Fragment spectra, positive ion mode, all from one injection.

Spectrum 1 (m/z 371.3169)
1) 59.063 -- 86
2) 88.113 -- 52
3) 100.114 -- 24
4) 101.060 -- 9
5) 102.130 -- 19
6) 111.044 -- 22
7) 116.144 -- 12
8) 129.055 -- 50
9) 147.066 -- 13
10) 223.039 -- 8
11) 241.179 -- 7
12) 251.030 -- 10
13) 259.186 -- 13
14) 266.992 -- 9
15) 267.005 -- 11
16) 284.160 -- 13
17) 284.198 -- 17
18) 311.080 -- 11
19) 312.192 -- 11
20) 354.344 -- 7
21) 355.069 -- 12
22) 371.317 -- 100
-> Composition C22H43O4+; not identified further. A better scan would help confirm this. Retention 17.5 min.

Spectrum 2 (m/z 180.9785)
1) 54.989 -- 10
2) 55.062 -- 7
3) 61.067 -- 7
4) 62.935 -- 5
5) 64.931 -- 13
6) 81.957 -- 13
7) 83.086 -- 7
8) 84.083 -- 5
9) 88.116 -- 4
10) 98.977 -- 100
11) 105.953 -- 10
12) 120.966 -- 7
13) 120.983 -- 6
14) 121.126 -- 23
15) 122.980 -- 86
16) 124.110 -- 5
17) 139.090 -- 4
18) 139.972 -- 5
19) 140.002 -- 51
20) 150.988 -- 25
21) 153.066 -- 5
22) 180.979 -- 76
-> Likely inorganic or metal-containing ion. Retention 17.8 min.

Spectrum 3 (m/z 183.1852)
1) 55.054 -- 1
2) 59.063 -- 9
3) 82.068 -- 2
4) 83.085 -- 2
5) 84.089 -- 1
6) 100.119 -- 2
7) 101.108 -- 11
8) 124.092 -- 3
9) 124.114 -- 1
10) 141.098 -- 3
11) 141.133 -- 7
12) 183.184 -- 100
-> Small ions: 101.108 C5H13N2+, 83.085 C6H11+, 55.054 C4H7+. No confident formula. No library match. Retention 17.9 min.

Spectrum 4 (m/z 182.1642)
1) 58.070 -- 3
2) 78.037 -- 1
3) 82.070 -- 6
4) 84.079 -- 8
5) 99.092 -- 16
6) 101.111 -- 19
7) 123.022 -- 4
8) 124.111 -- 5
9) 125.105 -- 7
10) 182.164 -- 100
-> Likely formula C10H19N3 ([M+H]+, ion C10H20N3+). Retention 17.9 min.

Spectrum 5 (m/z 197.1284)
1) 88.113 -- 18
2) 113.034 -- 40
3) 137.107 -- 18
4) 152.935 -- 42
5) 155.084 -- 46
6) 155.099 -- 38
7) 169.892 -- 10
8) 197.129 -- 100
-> Composition C10H17N2O2+; not identified further. A better scan would help confirm this. Retention 17.9 min.

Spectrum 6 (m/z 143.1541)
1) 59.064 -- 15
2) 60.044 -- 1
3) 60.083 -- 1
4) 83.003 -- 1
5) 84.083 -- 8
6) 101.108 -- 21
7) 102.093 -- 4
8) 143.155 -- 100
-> Mass differences fit C3H6 to 101.108. Likely formula C8H18N2 ([M+H]+, ion C8H19N2+). Retention 17.9 min.

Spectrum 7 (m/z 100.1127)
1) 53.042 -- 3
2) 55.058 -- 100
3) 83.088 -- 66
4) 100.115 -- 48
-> Composition C6H14N+; not identified further. Retention 17.9 min.

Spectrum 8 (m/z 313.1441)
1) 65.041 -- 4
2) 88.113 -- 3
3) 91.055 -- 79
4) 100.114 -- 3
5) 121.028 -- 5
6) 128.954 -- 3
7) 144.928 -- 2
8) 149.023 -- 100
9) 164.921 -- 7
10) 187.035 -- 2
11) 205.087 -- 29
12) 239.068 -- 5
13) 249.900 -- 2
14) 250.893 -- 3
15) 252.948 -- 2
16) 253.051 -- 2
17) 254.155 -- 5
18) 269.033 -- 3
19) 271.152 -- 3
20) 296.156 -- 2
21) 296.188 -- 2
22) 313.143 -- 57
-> Likely Benzyl butyl phthalate, CCCCOC(=O)c1ccccc1C(=O)OCc1ccccc1 or a close isomer (C19H20O4, [M+H]+). A better scan would help confirm this. Retention 17.8 min.
Candidates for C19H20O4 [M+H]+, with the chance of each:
Benzyl butyl phthalate, CCCCOC(=O)c1ccccc1C(=O)OCc1ccccc1 0.76
not listed 0.24

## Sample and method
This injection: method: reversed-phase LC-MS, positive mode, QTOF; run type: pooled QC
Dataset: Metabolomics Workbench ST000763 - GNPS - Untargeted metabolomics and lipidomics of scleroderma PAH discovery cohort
